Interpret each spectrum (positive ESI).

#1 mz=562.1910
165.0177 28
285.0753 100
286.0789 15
Ranked ion formulas (unconfirmed): C27H32NO12+ 0.61. Under C27H32NO12+: peaks explained: 285.0753 C16H13O5+, 165.0177 C8H5O4+. tR 2.7 min.

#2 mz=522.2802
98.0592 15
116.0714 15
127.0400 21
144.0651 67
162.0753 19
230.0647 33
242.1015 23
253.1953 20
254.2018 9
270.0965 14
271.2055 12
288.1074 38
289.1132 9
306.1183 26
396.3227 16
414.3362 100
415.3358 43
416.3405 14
Fragments with one fitting formula: 144.0651 C6H10NO3+, 116.0714 C5H10NO2+. tR 3.3 min.

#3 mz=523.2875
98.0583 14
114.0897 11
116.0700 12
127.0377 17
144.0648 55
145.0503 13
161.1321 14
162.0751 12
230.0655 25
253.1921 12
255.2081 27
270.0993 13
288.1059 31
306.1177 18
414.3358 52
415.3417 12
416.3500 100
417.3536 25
Fragments with one fitting formula: 161.1321 C12H17+, 116.0700 C5H10NO2+. tR 3.3 min.

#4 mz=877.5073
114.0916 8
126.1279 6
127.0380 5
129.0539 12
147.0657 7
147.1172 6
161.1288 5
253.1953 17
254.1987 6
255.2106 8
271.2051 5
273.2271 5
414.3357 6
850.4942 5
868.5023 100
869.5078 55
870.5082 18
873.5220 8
Fragments with one fitting formula: 147.1172 C11H15+, 126.1279 C8H16N+. tR 3.5 min.

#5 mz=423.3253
95.0848 7 C7H11+
107.0863 6 C8H11+
109.1009 9 C8H13+
121.1010 6 C9H13+
135.1177 6 C10H15+
137.0964 6 C9H13O+
137.1326 7 C10H17+
149.1307 7
164.0834 11
165.0907 100 C10H13O2+
166.0948 12
175.1456 6
177.0892 9
203.1064 7 C13H15O2+
203.1780 5 C15H23+
205.1225 20 C13H17O2+
206.1242 6
423.3242 22 C29H43O2+ precursor
Tentative composition C29H43O2+. Likely class: Prenol lipids. tR 8.8 min.
Chance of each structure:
  Vatiquinone, CC(C)=CCCC(C)=CCCC(C)=CCCC(C)(O)CCC1=C(C)C(=O)C(C)=C(C)C1=O as [M+H-H2O]+ 0.07
  CC(C=CC1C(C)CCCC1(C)C)=CC=CC1(C)CCc2c(C)c(O)c(C)c(C)c2O1 as [M+H]+ 0.06
  CC(C)=CCCC(C)=CCCC(C)=CC=CC1(C)CCc2c(C)c(O)c(C)c(C)c2O1 as [M+H]+ (in silico) 0.04
  none of these 0.83

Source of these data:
Organism: Solanum umbelliferum
Instrument: maXis
Method: maXis QTOF, C18, positive mode
Material: flower
Project: 3D Nightshade MaXis
